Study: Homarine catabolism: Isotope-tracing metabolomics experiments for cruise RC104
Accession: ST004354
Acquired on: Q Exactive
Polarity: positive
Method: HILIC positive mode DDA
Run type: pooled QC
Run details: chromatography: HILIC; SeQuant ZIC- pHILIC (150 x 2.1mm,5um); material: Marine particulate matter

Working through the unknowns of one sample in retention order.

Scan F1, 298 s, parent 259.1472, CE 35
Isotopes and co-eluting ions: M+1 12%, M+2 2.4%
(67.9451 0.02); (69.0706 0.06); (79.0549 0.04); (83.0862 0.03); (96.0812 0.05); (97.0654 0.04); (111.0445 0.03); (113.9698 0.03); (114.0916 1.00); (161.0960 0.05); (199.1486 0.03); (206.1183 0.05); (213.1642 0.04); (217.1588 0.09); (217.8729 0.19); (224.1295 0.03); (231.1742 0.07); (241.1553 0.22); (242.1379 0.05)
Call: Ranked ion formulas (unconfirmed): C12H23N2O2S+ (score 0.60, explains 42%). Assuming C12H23N2O2S+: assigned ions: 161.0960 C11H13O+, 114.0916 C6H12NO+, 96.0812 C6H10N+, 79.0549 C6H7+, 69.0706 C5H9+.

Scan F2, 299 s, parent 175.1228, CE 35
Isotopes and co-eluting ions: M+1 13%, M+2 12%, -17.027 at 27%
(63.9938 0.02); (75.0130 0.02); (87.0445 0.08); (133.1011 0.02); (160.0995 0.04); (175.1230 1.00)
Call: Ion formula C11H15N2+; adduct and structure open. This scan alone may not settle the call.

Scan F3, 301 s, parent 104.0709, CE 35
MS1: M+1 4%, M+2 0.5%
(57.0342 0.30) <C3H5O+ (CH5NO lost)>; (58.0658 0.10) <C3H8N+ (CH2O2 lost)>; (60.0814 0.04); (62.9298 0.11); (67.0195 0.05); (72.0813 0.05); (86.0606 1.00) <C4H8NO+ (H2O lost)>; (95.8954 0.04); (104.0710 0.92) <C4H10NO2+ precursor>
Call: [M+H]+ of C4H9NO2, probably 3-aminoisobutanoic acid, CC(CN)C(=O)O. (p = 0.79).
Chance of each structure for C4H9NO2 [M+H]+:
  3-aminoisobutanoic acid, CC(CN)C(=O)O: 79%
  other: 21%

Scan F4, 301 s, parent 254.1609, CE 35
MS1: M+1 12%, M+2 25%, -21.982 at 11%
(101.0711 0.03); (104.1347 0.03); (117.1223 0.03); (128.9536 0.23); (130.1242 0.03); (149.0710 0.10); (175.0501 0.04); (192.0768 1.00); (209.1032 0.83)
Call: Precursor loses C2H7N to 209.1032. Fragments with one fitting formula: 149.0710 C8H9N2O+.

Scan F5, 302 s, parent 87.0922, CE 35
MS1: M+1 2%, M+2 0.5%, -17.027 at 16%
(53.0394 0.04); (58.0659 0.03); (70.0658 1.00) <C4H8N+ (NH3 lost)>; (87.0922 0.29) <C4H11N2+ precursor>
Call: Ion C4H11N2+, likely [M+H]+ of C4H10N2; structure open. (p = 0.87)

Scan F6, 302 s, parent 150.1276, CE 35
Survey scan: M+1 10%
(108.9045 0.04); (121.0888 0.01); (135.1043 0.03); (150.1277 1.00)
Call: Ion formula C10H16N+; adduct and structure open.

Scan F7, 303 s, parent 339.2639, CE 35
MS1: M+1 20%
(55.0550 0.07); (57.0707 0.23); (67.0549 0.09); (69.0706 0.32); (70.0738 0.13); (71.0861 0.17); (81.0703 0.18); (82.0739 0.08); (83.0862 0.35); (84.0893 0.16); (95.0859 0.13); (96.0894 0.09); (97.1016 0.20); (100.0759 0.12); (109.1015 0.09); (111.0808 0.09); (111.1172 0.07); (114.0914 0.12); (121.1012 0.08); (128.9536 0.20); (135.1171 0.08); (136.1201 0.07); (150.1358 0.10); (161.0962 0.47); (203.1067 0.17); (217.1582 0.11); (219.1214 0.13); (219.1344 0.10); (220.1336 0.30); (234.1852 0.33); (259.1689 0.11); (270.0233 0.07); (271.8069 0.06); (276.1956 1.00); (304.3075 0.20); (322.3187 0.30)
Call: Ranked ion formulas (unconfirmed): C19H35N2O3+ (score 0.65, explains 53%). The first would be C19H34N2O3 as [M+H]+. Assuming C19H35N2O3+: fragment formulas: 276.1956 C17H26NO2+, 234.1852 C15H24NO+, 161.0962 C11H13O+, 135.1171 C10H15+, 121.1012 C9H13+, 114.0914 C6H12NO+, 111.1172 C8H15+, 111.0808 C7H11O+, 109.1015 C8H13+, 100.0759 C5H10NO+, 97.1016 C7H13+, 95.0859 C7H11+, 83.0862 C6H11+, 81.0703 C6H9+, 71.0861 C5H11+, 69.0706 C5H9+, 67.0549 C5H7+, 57.0707 C4H9+, 55.0550 C4H7+.

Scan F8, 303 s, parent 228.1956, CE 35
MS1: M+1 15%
(55.0551 0.12) <C4H7+>; (67.0549 0.32) <C5H7+>; (69.0705 0.19) <C5H9+>; (71.0498 0.21) <C4H7O+>; (81.0706 0.46) <C6H9+>; (83.0861 0.45) <C6H11+>; (90.8824 0.09); (91.9056 0.07); (95.0496 0.20) <C6H7O+>; (95.0860 1.00) <C7H11+>; (97.1016 0.25) <C7H13+>; (99.8677 0.08); (109.1015 0.59) <C8H13+>; (111.0807 0.10) <C7H11O+>; (119.0858 0.12) <C9H11+>; (128.9536 0.17); (133.1012 0.14) <C10H13+ (C3H13NO2 lost)>; (141.0005 0.87); (147.1168 0.11) <C11H15+ (C2H11NO2 lost)>; (151.1481 0.11) <C11H19+ (C2H7NO2 lost)>; (166.1592 0.15) <C11H20N+ (C2H6O2 lost)>; (170.0272 0.55); (175.1482 0.61) <C13H19+ (2 H2O + NH3 lost)>; (192.8074 0.09); (193.1586 0.29) <C13H21O+ (H2O + NH3 lost)>; (210.1125 0.12); (211.1695 0.15) <C13H23O2+ (NH3 lost)>; (212.1647 0.17) <C12H22NO2+ (CH4 lost)>; (226.0899 0.08); (228.1955 0.27) <C13H26NO2+ precursor>
Call: Ion C13H26NO2+, likely [M+H]+ of C13H25NO2; structure open. (p = 0.73).
Chance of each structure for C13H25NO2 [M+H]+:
  13-aminotridec-8-enoic acid, NCCCCC=CCCCCCCC(=O)O: 33%
  other: 67%

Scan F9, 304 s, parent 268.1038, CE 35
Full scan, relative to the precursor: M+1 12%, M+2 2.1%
(136.0618 1.00) <C5H6N5+>; (268.1038 0.21) <C10H14N5O4+ precursor>
Call: Ion formula C10H14N5O4+; adduct and structure open. This scan alone may not settle the call. (p = 0.91).
Chance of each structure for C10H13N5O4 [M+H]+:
  2-(hydroxymethyl)-5-(2-imino-1H-purin-9-yl)oxolane-3,4-diol, N=c1nc2c(c[nH]1)ncn2C1OC(CO)C(O)C1O: 11%
  Adenosine, Nc1ncnc2c1ncn2C1OC(CO)C(O)C1O: 6%
  2-(6-aminopurin-9-yl)-5-methoxyoxolane-3,4-diol, COC1OC(n2cnc3c(N)ncnc32)C(O)C1O: 6%
  Nc1nncc2c1ncn2C1OC(CO)C(O)C1O: 3%
  other: 74%

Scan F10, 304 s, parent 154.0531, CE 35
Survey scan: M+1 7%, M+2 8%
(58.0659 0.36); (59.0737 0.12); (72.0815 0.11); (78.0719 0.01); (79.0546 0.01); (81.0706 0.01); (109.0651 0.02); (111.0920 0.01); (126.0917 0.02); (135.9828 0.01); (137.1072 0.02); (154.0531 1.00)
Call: No annotation.

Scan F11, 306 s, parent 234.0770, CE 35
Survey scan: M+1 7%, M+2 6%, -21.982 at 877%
(57.0706 0.02); (70.0414 0.01); (112.0736 0.20) <C4H11NNaO+>; (128.9536 0.02); (144.9930 0.89) <C3H6NaO3S+ (C4H11NO lost)>; (163.0035 0.05) <C3H8NaO4S+ (C4H9N lost)>; (178.1225 0.11); (186.0193 0.03); (187.8827 0.13); (210.8988 0.13); (218.1538 0.05); (218.2517 0.01); (234.0769 1.00) <C7H17NNaO4S+ precursor>
Call: [M+Na]+ of C7H17NO4S; best candidate, uncertain: C[N+](C)(CCO)CCCS(=O)(=O)[O-]. (p = 0.54).
Chance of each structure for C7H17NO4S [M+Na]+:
  C[N+](C)(CCO)CCCS(=O)(=O)[O-]: 54%
  other: 46%

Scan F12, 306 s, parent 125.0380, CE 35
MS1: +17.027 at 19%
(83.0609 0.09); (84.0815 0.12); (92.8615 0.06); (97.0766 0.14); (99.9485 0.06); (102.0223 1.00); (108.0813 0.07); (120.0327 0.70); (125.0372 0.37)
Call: Unknown.

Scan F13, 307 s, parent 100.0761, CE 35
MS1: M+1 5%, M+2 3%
(55.0550 0.02) <C4H7+ (CH3NO lost)>; (57.0705 0.01) <C4H9+ (HNCO lost)>; (58.0294 0.02) <C2H4NO+ (C3H6 lost)>; (58.0659 0.01) <C3H8N+ (C2H2O lost)>; (59.9887 0.01); (69.0341 0.02) <C4H5O+ (CH5N lost)>; (72.0451 0.08) <C3H6NO+ (C2H4 lost)>; (72.0814 0.01) <C4H10N+ (CO lost)>; (78.1033 0.01); (82.0293 0.01); (82.0656 0.03) <C5H8N+ (H2O lost)>; (83.0244 0.01); (83.0497 0.02) <C5H7O+ (NH3 lost)>; (83.0861 0.04); (97.0132 0.01); (98.0604 0.01); (100.0761 1.00) <C5H10NO+ precursor>
Call: Ion C5H10NO+, likely [M+H]+ of C5H9NO; structure open. (p = 0.87).
Chance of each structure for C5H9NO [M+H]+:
  Butyl isocyanate, CCCCN=C=O: 16%
  4-ethylazetidin-2-one, CCC1CC(=O)N1: 7%
  other: 77%

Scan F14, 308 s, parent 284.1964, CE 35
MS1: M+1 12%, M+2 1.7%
(56.8908 0.08); (88.0761 0.14) <C4H10NO+>; (94.8550 0.09); (107.0066 0.09); (118.0058 0.09); (121.0020 0.08); (189.9961 0.09); (193.1337 0.31) <C11H17N2O+ (C3H9NO2 lost)>; (204.2177 0.14); (221.1284 0.19) <C12H17N2O2+ (C2H9NO lost)>; (239.1389 1.00) <C12H19N2O3+ (C2H7N lost)>; (265.1010 0.08); (270.9487 0.10); (284.1960 0.17) <C14H26N3O3+ precursor>
Call: Best ion formula, uncertain: C14H26N3O3+. (p = 0.86)

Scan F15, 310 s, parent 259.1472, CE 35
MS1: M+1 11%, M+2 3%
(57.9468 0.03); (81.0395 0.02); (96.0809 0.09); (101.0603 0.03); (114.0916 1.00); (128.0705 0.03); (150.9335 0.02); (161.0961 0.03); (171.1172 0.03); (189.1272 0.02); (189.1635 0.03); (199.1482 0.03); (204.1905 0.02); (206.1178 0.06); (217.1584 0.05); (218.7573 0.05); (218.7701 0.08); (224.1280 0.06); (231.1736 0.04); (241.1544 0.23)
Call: Ranked ion formulas (unconfirmed): C12H23N2O2S+ (score 0.60, explains 37%). Assuming C12H23N2O2S+: assigned ions: 114.0916 C6H12NO+, 96.0809 C6H10N+.
